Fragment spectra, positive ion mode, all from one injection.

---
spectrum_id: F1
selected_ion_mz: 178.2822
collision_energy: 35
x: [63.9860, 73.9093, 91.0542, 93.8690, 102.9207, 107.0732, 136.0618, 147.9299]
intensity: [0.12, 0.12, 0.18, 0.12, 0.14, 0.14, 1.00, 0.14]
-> Unknown. The spectrum may be mixed. Retention time: 7.1 min.

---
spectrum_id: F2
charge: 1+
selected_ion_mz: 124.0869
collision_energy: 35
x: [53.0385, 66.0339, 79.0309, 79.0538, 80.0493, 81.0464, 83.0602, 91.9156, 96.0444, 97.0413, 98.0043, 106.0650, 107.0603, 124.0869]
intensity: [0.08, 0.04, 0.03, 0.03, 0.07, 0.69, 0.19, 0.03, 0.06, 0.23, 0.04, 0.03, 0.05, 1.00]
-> Likely formula C6H9N3 ([M+H]+, ion C6H10N3+). Retention time: 7.4 min.

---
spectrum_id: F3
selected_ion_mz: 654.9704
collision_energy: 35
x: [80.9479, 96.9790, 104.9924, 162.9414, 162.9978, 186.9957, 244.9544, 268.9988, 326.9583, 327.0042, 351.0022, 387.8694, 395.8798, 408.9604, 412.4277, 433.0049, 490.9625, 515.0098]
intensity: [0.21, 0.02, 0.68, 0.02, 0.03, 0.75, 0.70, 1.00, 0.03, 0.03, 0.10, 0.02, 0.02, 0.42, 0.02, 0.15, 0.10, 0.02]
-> Likely salt cluster ion: C14H21O14ClNa9+. (p = 0.92). Retention time: 7.0 min.

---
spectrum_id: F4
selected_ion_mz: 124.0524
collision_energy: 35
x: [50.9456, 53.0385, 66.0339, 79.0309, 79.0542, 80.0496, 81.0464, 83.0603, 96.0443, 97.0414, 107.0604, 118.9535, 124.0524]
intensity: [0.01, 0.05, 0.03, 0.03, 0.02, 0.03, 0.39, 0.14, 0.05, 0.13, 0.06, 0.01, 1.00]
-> Mass differences fit HCN to 97.0414, HNCO to 81.0464. Fragments with one fitting formula: 96.0443 C5H6NO+, 80.0496 C5H6N+, 79.0542 C6H7+, 66.0339 C4H4N+, 53.0385 C4H5+. The spectrum may be mixed. Retention time: 7.5 min.

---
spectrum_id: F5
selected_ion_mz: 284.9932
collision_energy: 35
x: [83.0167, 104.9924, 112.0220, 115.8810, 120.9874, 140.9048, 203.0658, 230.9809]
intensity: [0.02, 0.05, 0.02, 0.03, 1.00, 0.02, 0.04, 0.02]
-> Reads as inorganic or metal-containing ion. (p = 0.65). Retention time: 7.0 min.

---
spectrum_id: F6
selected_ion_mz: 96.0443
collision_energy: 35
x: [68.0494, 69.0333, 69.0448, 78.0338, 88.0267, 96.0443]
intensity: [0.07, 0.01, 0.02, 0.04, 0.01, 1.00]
annotation: ["C4H6N+ (CO lost)", "C4H5O+ (HCN lost)", null, "C5H4N+ (H2O lost)", null, "precursor"]
-> Composition C5H6NO+; not identified further. This scan alone may not settle the call. (p = 0.98). Retention time: 7.4 min.

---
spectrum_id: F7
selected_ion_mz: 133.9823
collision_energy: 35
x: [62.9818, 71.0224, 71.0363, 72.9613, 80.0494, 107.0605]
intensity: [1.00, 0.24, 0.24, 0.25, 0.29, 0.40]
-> Unknown. Retention time: 7.0 min.

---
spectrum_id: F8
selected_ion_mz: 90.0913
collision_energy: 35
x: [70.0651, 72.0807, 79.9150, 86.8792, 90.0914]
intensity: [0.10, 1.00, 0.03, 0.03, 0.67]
annotation: [null, "C4H10N+ (H2O lost)", null, null, "precursor"]
-> Likely formula C4H11NO ([M+H]+, ion C4H12NO+). Likely class: Organonitrogen compounds. (p = 0.79). Retention time: 7.5 min.
Structure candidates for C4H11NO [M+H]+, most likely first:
- Dimethylethanolamine, CN(C)CCO (21%)
- 2-(ethylamino)ethanol, CCNCCO (3%)
- other (76%)

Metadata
Organism or sample type: Homo sapiens
Acquired on: Thermo Orbitrap Fusion Lumos Tribrid
Method: HILIC positive mode
Clinical group: leukemia
Material: pre-infusion CD19 CAR-T cells
Sample: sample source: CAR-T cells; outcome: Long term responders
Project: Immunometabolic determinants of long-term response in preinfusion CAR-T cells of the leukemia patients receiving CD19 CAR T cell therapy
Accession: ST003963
